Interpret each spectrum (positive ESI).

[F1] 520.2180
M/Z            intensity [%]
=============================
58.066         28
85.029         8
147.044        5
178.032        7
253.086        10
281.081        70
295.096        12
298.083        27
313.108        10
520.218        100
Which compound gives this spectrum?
Ion C26H34NO10+, likely [M+H]+ of C26H33NO10; structure open. Confidence 0.90. Energy setting: 27.5.

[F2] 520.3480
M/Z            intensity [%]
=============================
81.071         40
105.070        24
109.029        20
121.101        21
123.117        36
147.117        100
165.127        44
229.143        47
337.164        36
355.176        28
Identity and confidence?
Best ion formula, uncertain: C26H50NO9+. Confidence 0.60. Energy setting: 27.5.

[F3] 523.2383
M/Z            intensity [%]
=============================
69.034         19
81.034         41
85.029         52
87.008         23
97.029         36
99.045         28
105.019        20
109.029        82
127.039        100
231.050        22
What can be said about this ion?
Ion C23H39O13+, likely [M+H]+ of C23H38O13; structure open. Confidence 0.89. Energy setting: 27.5.

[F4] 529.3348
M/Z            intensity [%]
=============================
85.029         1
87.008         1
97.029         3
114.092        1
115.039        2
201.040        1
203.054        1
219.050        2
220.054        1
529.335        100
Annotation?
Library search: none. No formula scored well. Fragments with one fitting formula: 115.039 C5H7O3+, 114.092 C6H12NO+, 97.029 C5H5O2+, 87.008 C3H3O3+, 85.029 C4H5O2+. Energy setting: 27.5.

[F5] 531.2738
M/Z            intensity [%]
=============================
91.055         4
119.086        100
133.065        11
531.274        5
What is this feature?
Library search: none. Candidate ion formulas, none certain: C33H39O6+ (95% of fragment height); C25H43N2O8S+ (100% of fragment height). Fragments with one fitting formula: 119.086 C9H11+. Energy setting: 27.5.

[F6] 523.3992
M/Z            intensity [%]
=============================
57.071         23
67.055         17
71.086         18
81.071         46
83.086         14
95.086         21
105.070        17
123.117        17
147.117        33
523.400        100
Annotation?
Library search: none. No formula scored well. Fragments with one fitting formula: 147.117 C11H15+, 123.117 C9H15+, 105.070 C8H9+, 95.086 C7H11+. Energy setting: 27.5.

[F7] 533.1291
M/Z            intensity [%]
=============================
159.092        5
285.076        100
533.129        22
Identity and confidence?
[M+H]+ of C25H24O13; a weak lead is Biochanin A 7-(6-malonylglucoside), COc1ccc(-c2coc3cc(OC4OC(COC(=O)CC(=O)O)C(O)C(O)C4O)cc(O)c3c2=O)cc1 or something close to it. Confidence 0.51. Energy setting: 27.5.
Possible structures for C25H24O13 [M+H]+ (probability): COc1cc(O)c2c(=O)c(-c3ccc(OC4OC(CO)C(OC(=O)CC(=O)O)C(O)C4O)cc3)coc2c1: 0.20 | COc1ccc(-c2cc(=O)c3c(O)cc(OC4OC(CO)C(O)C(OC(=O)CC(=O)O)C4O)cc3o2)cc1: 0.14 | Biochanin A 7-(6-malonylglucoside), COc1ccc(-c2coc3cc(OC4OC(COC(=O)CC(=O)O)C(O)C(O)C4O)cc(O)c3c2=O)cc1: 0.11 | COc1cc(O)c2c(=O)c(-c3ccc(OC4OC(COC(=O)CC(=O)O)C(O)C(O)C4O)cc3)coc2c1: 0.05 | not listed: 0.50

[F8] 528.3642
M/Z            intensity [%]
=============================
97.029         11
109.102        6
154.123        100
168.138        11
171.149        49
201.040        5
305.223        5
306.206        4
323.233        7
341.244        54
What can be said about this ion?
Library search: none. Candidate ion formulas, none certain: C27H50N3O7+ (94% of fragment height). Fragments with one fitting formula: 171.149 C9H19N2O+, 154.123 C9H16NO+, 109.102 C8H13+, 97.029 C5H5O2+. Energy setting: 27.5.

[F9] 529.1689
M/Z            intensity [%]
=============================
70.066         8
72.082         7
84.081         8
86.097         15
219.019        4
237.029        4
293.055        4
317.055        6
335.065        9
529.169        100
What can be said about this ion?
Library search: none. No formula scored well. Fragments with one fitting formula: 86.097 C5H12N+, 84.081 C5H10N+. Often a marker: 86.097 (leucine or isoleucine immonium), 84.081 (lysine or pipecolate immonium); isomers are possible. Energy setting: 27.5.

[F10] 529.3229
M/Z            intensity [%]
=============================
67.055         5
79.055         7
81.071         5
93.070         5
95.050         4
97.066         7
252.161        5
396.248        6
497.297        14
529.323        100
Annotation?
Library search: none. No formula scored well. Neutral losses: CH4O to 497.297. Fragments with one fitting formula: 95.050 C6H7O+, 93.070 C7H9+, 81.071 C6H9+. Energy setting: 27.5.

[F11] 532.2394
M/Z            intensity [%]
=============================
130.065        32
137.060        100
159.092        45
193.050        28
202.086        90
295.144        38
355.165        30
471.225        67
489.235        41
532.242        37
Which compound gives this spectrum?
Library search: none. Candidate ion formulas, none certain: C25H34N5O8+ (87% of fragment height). Neutral losses: HNCO to 489.235. Fragments with one fitting formula: 159.092 C10H11N2+, 130.065 C9H8N+. Often a marker: 159.092 (tryptophan immonium), 130.065 (indole methylene); isomers are possible. Energy setting: 27.5.

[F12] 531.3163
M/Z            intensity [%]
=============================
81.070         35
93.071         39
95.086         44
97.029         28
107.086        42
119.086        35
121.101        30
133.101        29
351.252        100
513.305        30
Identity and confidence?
Tentatively the lipid MGMG 18:3;O (C27H46O10, [M+H]+). Confidence 0.52. Energy setting: 27.5.

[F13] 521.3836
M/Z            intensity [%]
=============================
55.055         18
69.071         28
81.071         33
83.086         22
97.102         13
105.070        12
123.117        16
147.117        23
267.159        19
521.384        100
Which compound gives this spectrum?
Best ion formula, uncertain: C31H53O6+. Confidence 0.78. Energy setting: 27.5.

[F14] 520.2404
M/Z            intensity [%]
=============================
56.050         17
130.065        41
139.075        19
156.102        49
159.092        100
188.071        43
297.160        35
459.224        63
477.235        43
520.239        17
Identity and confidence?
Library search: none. Candidate ion formulas, none certain: C24H34N5O8+ (88% of fragment height). Neutral losses: HNCO to 477.235. Fragments with one fitting formula: 159.092 C10H11N2+, 156.102 C8H14NO2+, 130.065 C9H8N+. Often a marker: 159.092 (tryptophan immonium), 130.065 (indole methylene); isomers are possible. Energy setting: 27.5.

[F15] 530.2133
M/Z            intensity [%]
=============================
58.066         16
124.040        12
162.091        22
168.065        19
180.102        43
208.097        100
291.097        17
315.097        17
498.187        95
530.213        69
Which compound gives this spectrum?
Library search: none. Candidate ion formulas, none certain: C26H32N3O9+ (82% of fragment height). If right, neutral C26H31N3O9, [M+H]+. Neutral losses: CH4O to 498.187. Fragments with one fitting formula: 124.040 C6H6NO2+. Energy setting: 27.5.

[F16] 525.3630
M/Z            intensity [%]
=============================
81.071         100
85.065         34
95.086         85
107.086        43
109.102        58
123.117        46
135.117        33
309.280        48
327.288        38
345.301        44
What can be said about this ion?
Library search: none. No formula scored well. Neutral losses: C6H12O6 to 345.301. Fragments with one fitting formula: 123.117 C9H15+, 109.102 C8H13+, 107.086 C8H11+, 95.086 C7H11+, 85.065 C5H9O+. Energy setting: 27.5.

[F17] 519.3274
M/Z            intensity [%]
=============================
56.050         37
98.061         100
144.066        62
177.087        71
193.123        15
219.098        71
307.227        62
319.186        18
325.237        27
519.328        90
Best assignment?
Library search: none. Candidate ion formulas, none certain: C25H47N2O9+ (83% of fragment height). If right, neutral C25H46N2O9, [M+H]+. Fragments with one fitting formula: 144.066 C6H10NO3+, 98.061 C5H8NO+. Energy setting: 27.5.

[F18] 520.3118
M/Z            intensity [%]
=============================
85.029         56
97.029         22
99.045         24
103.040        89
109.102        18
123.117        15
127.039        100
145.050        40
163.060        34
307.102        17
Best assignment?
Best ion formula, uncertain: C25H46NO10+. Confidence 0.73. Energy setting: 27.5.

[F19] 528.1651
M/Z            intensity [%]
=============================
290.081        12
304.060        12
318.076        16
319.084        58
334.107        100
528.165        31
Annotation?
Ion C30H26NO8+, likely [M+H]+ of C30H25NO8; structure open. Likely class: Benzophenanthridine alkaloids. Confidence 0.90. Energy setting: 27.5.
Possible structures for C30H25NO8 [M+H]+ (probability): COc1ccc2c(c1OC)C(=O)OC2C1c2c(ccc(O)c2OC)-c2ccc3cc4c(cc3c2N1C)OCO4 (in silico): 0.11 | not listed: 0.89

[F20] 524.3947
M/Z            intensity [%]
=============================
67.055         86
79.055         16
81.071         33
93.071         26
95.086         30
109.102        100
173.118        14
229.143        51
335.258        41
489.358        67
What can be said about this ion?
Best ion formula, uncertain: C30H54NO6+. Energy setting: 27.5.

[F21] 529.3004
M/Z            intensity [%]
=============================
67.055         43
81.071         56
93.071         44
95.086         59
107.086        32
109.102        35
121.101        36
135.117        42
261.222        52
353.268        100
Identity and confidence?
Ion C27H45O10+, likely [M+H]+ of C27H44O10; structure open. Confidence 0.82. Energy setting: 27.5.
Possible structures for C27H44O10 [M+H]+ (probability): CCC=CCC=CCC=CCCCCCCCC(=O)OCC(O)COC1OC(C(=O)O)C(O)C(O)C1O (in silico): 0.13 | not listed: 0.87

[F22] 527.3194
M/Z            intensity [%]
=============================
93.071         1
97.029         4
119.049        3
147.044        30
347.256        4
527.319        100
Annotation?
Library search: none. Candidate ion formulas, none certain: C26H48NaO9+ (71% of fragment height). Neutral losses: C6H12O6 to 347.256. Fragments with one fitting formula: 97.029 C5H5O2+. Energy setting: 27.5.

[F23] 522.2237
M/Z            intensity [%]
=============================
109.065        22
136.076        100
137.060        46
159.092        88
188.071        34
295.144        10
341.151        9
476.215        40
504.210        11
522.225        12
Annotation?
Ion C28H32N3O7+, likely [M+H]+ of C28H31N3O7; structure open. Likely class: Carboxylic acids and derivatives. Confidence 0.74. Energy setting: 27.5.

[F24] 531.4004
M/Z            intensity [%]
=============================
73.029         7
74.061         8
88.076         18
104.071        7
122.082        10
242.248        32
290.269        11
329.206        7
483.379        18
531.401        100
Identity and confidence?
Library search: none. Candidate ion formulas, none certain: C28H55N2O7+ (68% of fragment height). Fragments with one fitting formula: 122.082 C4H12NO3+, 104.071 C4H10NO2+, 88.076 C4H10NO+. Energy setting: 27.5.

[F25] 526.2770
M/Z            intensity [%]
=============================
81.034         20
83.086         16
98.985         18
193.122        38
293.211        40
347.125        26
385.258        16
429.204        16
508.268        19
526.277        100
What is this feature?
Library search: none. Candidate ion formulas, none certain: C23H45NO10P+ (81% of fragment height); C28H41NNaO7+ (81% of fragment height). If right, neutral C23H44NO10P, [M+H]+. Neutral losses: H2O to 508.268, C2H8NO4P to 385.258. Fragments with one fitting formula: 83.086 C6H11+, 81.034 C5H5O+. Energy setting: 27.5.

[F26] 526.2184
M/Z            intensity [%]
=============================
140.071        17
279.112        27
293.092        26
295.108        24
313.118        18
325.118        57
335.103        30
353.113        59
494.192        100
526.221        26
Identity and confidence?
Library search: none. Candidate ion formulas, none certain: C27H32N3O8+ (100% of fragment height). Neutral losses: CH4O to 494.192. Fragments with one fitting formula: 140.071 C7H10NO2+. Energy setting: 27.5.

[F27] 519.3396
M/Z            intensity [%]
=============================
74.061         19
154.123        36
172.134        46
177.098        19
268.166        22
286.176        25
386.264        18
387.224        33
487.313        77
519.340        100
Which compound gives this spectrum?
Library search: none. No formula scored well. Neutral losses: CH4O to 487.313. Fragments with one fitting formula: 172.134 C9H18NO2+, 154.123 C9H16NO+. Energy setting: 27.5.

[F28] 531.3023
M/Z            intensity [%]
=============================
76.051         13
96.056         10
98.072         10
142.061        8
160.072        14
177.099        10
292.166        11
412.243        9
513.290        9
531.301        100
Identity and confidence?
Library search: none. No formula scored well. Fragments with one fitting formula: 142.061 C5H8N3O2+, 96.056 C4H6N3+. Energy setting: 27.5.

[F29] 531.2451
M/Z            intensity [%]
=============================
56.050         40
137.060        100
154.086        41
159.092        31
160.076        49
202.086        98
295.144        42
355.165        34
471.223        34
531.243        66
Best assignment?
Ion C26H35N4O8+, likely [M+H]+ of C26H34N4O8; structure open. Confidence 0.78. Energy setting: 27.5.

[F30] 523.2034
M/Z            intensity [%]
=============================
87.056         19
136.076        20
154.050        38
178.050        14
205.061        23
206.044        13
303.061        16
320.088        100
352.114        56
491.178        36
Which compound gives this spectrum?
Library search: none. Candidate ion formulas, none certain: C23H31N4O10+ (88% of fragment height). Neutral losses: CH4O to 491.178. Fragments with one fitting formula: 154.050 C7H8NO3+, 136.076 C8H10NO+, 87.056 C3H7N2O+. Often a marker: 136.076 (tyrosine immonium); isomers are possible. Energy setting: 27.5.

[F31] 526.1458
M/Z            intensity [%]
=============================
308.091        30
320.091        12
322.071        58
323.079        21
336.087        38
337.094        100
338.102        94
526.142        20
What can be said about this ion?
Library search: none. Candidate ion formulas, none certain: C25H24N3O10+ (89% of fragment height). Energy setting: 27.5.

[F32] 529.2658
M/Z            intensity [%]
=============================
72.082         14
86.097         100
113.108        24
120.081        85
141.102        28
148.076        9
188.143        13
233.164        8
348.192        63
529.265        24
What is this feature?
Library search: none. Candidate ion formulas, none certain: C27H37N4O7+ (86% of fragment height). Fragments with one fitting formula: 141.102 C7H13N2O+, 120.081 C8H10N+, 113.108 C6H13N2+, 86.097 C5H12N+. Often a marker: 120.081 (phenylalanine immonium), 86.097 (leucine or isoleucine immonium); isomers are possible. Energy setting: 27.5.

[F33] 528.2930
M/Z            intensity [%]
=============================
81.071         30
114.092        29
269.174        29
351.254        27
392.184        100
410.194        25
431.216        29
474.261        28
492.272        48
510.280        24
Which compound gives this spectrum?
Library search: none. No formula scored well. Neutral losses: 2 H2O to 492.272. Fragments with one fitting formula: 114.092 C6H12NO+. Energy setting: 27.5.

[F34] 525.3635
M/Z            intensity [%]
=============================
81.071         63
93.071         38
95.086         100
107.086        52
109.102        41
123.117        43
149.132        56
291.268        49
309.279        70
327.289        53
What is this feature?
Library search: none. No formula scored well. Fragments with one fitting formula: 149.132 C11H17+, 123.117 C9H15+, 107.086 C8H11+, 95.086 C7H11+, 81.071 C6H9+. Energy setting: 27.5.

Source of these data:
Source given for the study: Astragalus membranaceus
Mass spectrometer: Q Exactive
Data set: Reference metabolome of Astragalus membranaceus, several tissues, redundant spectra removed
